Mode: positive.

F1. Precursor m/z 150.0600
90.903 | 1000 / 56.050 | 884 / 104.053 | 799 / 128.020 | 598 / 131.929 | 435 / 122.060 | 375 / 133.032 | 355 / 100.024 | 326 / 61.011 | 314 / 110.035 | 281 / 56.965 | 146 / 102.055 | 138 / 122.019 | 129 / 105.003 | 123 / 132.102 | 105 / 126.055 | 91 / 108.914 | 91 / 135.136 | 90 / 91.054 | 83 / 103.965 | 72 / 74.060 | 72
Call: Losses from the precursor: C2H7N to 105.003. Low-mass fragments fit 102.055 C4H8NO2+, 74.060 C3H8NO+, 56.050 C3H6N+. Retention time: 0.4 min.

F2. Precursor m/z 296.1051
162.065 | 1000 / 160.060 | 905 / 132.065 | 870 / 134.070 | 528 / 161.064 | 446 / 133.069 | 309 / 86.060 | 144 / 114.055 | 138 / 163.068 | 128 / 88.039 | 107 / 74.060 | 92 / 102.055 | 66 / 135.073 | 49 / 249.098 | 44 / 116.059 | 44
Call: Low-mass fragments fit 132.065 C5H10NO3+, 114.055 C5H8NO2+, 102.055 C4H8NO2+, 88.039 C3H6NO2+, 86.060 C4H8NO+, 74.060 C3H8NO+. Retention time: 0.5 min.

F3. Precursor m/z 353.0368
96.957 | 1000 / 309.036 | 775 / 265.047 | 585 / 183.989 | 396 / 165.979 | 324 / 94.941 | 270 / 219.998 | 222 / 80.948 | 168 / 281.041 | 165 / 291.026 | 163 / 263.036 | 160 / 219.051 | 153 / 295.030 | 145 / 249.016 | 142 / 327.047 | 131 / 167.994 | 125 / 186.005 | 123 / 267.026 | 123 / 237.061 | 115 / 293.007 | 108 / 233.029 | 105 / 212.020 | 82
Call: Reads as metal adduct ion. (p = 0.65). Retention time: 0.3 min.

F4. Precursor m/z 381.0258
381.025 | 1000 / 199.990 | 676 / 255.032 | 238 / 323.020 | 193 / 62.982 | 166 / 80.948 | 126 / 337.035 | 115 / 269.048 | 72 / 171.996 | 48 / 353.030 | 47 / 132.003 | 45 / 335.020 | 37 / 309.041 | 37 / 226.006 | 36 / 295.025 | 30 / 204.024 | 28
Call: Ion formula probably C14H10ClF4N2O4+. (p = 0.64). Retention time: 0.3 min.
Peak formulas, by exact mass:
  226.006: C10H6ClFNO2+
  255.032: C11H9ClFN2O2+
  269.048: C12H9F2NO4+•
  309.041: C12H10ClF4N2O+
  323.020: C12H8ClF4N2O2+
  335.020: C13H8ClF4N2O2+
  337.035: C13H10ClF4N2O2+
  353.030: C13H10ClF4N2O3+
  381.025: C14H10ClF4N2O4+ (precursor)
Possible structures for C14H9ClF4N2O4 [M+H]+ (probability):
  flufenpyr, Cc1c(C(F)(F)F)cnn(-c2cc(OCC(=O)O)c(Cl)cc2F)c1=O: 0.23
  not listed: 0.77

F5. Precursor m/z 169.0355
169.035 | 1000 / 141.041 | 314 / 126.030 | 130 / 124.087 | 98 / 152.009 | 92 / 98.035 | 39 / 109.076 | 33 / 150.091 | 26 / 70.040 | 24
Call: Likely Uric acid, O=c1[nH]c(=O)c2[nH]c(O)nc2[nH]1 (C5H4N4O3, [M+H]+). Likely class: Imidazopyrimidines. (p = 0.87). Retention time: 0.4 min.
Peak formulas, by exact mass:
  98.035: C3H4N3O+
  126.030: C4H4N3O2+
  141.041: C4H5N4O2+
  169.035: C5H5N4O3+ (precursor)
Possible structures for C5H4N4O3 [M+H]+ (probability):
  Uric acid, O=c1[nH]c(=O)c2[nH]c(O)nc2[nH]1: 0.87
  2,4-dihydro-1H-pyrazolo[4,3-d]pyrimidine-3,5,7-trione, O=c1[nH]c(=O)c2[nH][nH]c(=O)c2[nH]1: 0.04
  not listed: 0.09

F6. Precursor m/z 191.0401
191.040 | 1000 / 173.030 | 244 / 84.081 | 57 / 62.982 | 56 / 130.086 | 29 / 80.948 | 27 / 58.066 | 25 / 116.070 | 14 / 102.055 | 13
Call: Losses from the precursor: H2O to 173.030. Retention time: 0.3 min.

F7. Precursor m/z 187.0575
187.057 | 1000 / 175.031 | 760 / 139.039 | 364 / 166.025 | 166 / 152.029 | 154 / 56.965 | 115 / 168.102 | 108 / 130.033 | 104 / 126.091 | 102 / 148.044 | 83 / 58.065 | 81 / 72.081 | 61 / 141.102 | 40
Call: No annotation. Retention time: 0.3 min.

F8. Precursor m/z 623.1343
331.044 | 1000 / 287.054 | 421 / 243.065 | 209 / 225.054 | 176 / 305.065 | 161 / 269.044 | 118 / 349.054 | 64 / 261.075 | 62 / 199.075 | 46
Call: Tentative formulas, best first: C38H23O9+ (90% of fragment height); C29H28NaO14+ (97% of fragment height). Retention time: 0.4 min.

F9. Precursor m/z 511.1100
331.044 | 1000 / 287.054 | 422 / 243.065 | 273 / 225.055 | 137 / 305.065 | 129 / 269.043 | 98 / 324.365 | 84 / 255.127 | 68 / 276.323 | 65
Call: Tentative formulas, best first: C22H23O14+ (80% of fragment height). Retention time: 0.4 min.

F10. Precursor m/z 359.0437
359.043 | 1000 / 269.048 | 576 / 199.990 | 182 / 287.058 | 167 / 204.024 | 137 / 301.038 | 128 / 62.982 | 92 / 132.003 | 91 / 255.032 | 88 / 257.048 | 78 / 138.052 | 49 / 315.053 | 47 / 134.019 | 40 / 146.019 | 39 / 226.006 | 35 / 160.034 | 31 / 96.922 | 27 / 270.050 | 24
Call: Tentative formulas, best first: C15H11N4O5S+ (87% of fragment height). Retention time: 0.3 min.

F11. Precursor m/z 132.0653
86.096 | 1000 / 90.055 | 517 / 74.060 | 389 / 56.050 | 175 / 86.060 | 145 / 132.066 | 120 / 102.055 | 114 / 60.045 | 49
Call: Composition C5H10NO3+; not identified further. Likely class: Carboxylic acids and derivatives. Possibly formed in the source. (p = 1.00). Retention time: 0.4 min.
Peak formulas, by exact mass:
  56.050: C3H6N+
  60.045: C2H6NO+
  74.060: C3H8NO+
  86.060: C4H8NO+
  90.055: C3H8NO2+
  102.055: C4H8NO2+
  132.066: C5H10NO3+ (precursor)

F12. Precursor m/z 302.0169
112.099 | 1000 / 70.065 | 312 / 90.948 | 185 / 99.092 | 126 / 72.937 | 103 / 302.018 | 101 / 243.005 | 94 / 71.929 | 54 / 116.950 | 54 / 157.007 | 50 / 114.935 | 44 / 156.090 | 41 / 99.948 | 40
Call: Low-mass fragments fit 99.092 C5H11N2+, 70.065 C4H8N+. Possible markers: 70.065 (proline immonium). Retention time: 0.4 min.

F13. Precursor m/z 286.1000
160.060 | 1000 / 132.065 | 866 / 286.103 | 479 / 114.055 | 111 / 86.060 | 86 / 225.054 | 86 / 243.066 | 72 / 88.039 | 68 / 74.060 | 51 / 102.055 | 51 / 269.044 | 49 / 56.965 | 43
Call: Low-mass fragments fit 132.065 C5H10NO3+, 114.055 C5H8NO2+, 102.055 C4H8NO2+, 88.039 C3H6NO2+, 86.060 C4H8NO+, 74.060 C3H8NO+. Retention time: 0.4 min.

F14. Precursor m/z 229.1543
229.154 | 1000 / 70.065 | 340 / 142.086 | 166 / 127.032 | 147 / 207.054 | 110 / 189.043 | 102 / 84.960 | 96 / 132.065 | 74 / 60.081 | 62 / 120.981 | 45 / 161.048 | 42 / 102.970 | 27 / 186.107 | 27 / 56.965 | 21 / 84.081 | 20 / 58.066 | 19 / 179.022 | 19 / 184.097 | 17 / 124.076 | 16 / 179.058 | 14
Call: Tentatively Tmap, CC(C(=O)N1CCCC1C(=O)[O-])[N+](C)(C)C (C11H21N2O3, [M]+). Likely class: Carboxylic acids and derivatives. A better scan would help confirm this. (p = 0.65). Retention time: 0.4 min.
Peak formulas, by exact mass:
  58.066: C3H8N+
  60.081: C3H10N+
  70.065: C4H8N+
  84.081: C5H10N+
  124.076: C7H10NO+
  132.065: C5H10NO3+
  142.086: C7H12NO2+
  184.097: C9H14NO3+
  229.154: C11H21N2O3+ (precursor)
Possible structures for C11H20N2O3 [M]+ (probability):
  Tmap, CC(C(=O)N1CCCC1C(=O)[O-])[N+](C)(C)C: 0.65
  not listed: 0.35

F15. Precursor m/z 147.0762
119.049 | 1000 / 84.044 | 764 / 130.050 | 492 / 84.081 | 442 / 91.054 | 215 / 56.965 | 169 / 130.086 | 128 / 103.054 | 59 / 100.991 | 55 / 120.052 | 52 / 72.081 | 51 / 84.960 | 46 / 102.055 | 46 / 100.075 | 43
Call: Composition C5H11N2O3+; not identified further. Retention time: 0.3 min.

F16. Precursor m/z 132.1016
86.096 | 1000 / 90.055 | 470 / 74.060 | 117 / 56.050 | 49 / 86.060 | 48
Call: [M+H]+ of C6H13NO2; a weak lead is Leucine, CC(C)CC(N)C(=O)O or something close to it. Likely class: Carboxylic acids and derivatives. (p = 0.56). Retention time: 0.4 min.
Peak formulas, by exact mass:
  56.050: C3H6N+
  74.060: C3H8NO+
  86.060: C4H8NO+
  86.096: C5H12N+
  90.055: C3H8NO2+
Possible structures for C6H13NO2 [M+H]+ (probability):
  Leucine, CC(C)CC(N)C(=O)O: 0.56
  Isoleucine, CCC(C)C(N)C(=O)O: 0.06
  not listed: 0.38

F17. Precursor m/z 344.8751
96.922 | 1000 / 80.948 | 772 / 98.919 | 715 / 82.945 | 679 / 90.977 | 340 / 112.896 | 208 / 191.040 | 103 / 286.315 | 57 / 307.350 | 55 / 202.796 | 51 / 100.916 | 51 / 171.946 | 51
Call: Reads as inorganic or metal-containing ion. (p = 0.80). Retention time: 0.2 min.

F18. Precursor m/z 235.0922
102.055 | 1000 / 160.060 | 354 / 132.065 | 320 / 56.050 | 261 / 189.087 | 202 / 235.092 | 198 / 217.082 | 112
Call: Likely Ethylenediaminetriacetic acid, O=C(O)CNCCN(CC(=O)O)CC(=O)O (C8H14N2O6, [M+H]+). Likely class: Carboxylic acids and derivatives. (p = 0.71). Retention time: 0.4 min.
Peak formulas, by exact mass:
  56.050: C3H6N+
  102.055: C4H8NO2+
  132.065: C5H10NO3+
  160.060: C6H10NO4+
  189.087: C7H13N2O4+
  217.082: C8H13N2O5+
  235.092: C8H15N2O6+ (precursor)
Possible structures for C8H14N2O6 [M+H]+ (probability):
  Ethylenediaminetriacetic acid, O=C(O)CNCCN(CC(=O)O)CC(=O)O: 0.71
  not listed: 0.29

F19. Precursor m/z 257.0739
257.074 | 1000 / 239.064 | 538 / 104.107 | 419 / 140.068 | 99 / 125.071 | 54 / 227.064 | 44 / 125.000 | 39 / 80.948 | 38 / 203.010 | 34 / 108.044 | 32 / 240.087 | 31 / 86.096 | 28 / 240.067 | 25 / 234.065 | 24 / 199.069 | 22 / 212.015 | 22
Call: Ion formula probably C8H14N2NaO6+. (p = 0.53). Retention time: 0.4 min.
Peak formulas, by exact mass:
  86.096: C5H12N+
  104.107: C5H14NO+
  108.044: C6H6NO+
  125.071: C6H9N2O+
  140.068: C5H11NNaO2+
  199.069: C6H12N2NaO4+
  227.064: C7H12N2NaO5+
  239.064: C8H12N2NaO5+
  257.074: C8H14N2NaO6+ (precursor)
Possible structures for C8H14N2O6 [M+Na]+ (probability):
  Ethylenediaminetriacetic acid, O=C(O)CNCCN(CC(=O)O)CC(=O)O: 0.43
  not listed: 0.57

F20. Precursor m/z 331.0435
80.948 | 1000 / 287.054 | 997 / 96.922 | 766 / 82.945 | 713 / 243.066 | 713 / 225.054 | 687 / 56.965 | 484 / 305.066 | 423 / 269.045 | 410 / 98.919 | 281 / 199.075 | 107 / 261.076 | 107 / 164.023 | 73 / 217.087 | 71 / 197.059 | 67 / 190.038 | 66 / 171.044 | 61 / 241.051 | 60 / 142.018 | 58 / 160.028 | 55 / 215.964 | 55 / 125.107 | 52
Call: Losses from the precursor: CO2 to 287.054. Low-mass fragments fit 125.107 C7H13N2+. Retention time: 0.2 min.

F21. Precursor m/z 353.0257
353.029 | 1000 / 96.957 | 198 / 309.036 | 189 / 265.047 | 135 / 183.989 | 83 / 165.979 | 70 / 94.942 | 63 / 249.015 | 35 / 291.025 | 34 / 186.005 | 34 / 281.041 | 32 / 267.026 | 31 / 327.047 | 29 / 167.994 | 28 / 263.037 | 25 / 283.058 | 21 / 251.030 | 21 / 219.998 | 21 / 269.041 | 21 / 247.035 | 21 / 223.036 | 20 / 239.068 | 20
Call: Probably not a sample metabolite as such: calcium adduct ion, CaC10H14N2O8Na+. (p = 0.81). Retention time: 0.3 min.

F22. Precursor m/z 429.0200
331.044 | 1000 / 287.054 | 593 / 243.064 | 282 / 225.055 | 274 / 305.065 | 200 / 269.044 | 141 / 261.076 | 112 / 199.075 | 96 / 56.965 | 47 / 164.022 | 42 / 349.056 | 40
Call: Tentative formulas, best first: C10H15N4O11P2+ (80% of fragment height). Top candidate: [M+H]+ of C10H14N4O11P2. Assuming C10H15N4O11P2+: fragments: 331.044 C10H12N4O7P+, 305.065 C9H14N4O6P+, 287.054 C9H12N4O5P+, 243.064 C8H12N4O3P+, 164.022 C3H7N3O3P+. Losses from the precursor: H3PO4 to 331.044. Retention time: 0.4 min.

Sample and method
Species: Homo sapiens
MS platform: Q Exactive
Study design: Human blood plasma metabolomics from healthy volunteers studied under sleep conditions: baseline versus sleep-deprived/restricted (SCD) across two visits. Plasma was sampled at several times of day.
Material: blood plasma
Extract: methanol-water (4:1)
Method: C18 positive mode Q Exactive
Sampling clock time: 17:20
Clinical group: sleep deprivation
Time: Visit2
Data set: ONR Primary - Human-Plasma
Tags: GNPS, metabolomics, sleep, humans
